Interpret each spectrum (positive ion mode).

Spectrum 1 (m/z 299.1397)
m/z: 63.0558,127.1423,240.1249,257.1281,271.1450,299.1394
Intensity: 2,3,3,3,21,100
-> Precursor loses CO to 271.1450. Formula candidates: C17H19N2O3+, score 0.25. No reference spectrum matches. RT = 9.8 min

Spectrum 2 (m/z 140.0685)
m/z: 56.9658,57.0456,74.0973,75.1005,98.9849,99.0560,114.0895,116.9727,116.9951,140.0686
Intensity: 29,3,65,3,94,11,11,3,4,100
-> By mass alone: 99.0560 C4H7N2O+. Formula: undetermined. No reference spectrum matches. RT = 9.9 min

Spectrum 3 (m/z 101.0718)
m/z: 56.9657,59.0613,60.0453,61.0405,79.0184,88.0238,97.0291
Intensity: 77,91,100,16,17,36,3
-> Precursor loses C2H2O to 59.0613. By mass alone: 60.0453 C2H6NO+, 59.0613 C2H7N2+. Formula: undetermined. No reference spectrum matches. RT = 9.9 min

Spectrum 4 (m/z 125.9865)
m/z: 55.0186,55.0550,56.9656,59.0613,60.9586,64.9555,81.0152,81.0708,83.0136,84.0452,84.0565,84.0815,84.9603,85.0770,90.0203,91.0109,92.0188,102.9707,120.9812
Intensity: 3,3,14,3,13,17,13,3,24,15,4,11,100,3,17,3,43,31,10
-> Likely inorganic or metal-containing ion. RT = 9.9 min

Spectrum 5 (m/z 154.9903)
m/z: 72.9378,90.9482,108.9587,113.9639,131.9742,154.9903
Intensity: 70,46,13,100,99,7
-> Likely inorganic or metal-containing ion. RT = 9.9 min

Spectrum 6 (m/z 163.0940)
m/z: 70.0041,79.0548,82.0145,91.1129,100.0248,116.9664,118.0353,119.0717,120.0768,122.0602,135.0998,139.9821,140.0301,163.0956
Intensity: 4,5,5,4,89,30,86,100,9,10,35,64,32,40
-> Precursor loses CO to 135.0998. Formula: undetermined. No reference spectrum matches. RT = 9.9 min

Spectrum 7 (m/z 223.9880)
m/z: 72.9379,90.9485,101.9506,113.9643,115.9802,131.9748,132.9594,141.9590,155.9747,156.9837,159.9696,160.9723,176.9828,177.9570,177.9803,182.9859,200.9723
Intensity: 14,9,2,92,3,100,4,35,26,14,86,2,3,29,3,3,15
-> Likely inorganic or metal-containing ion. RT = 9.9 min

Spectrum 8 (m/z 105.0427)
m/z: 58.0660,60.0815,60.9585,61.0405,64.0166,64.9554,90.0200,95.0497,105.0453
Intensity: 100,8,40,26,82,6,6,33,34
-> Formula: undetermined. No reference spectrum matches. RT = 9.9 min

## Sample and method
Species: Equus caballus
Run details: material: blood plasma; method: dd-MS2 acquisition; health: equine metabolic syndrome
Data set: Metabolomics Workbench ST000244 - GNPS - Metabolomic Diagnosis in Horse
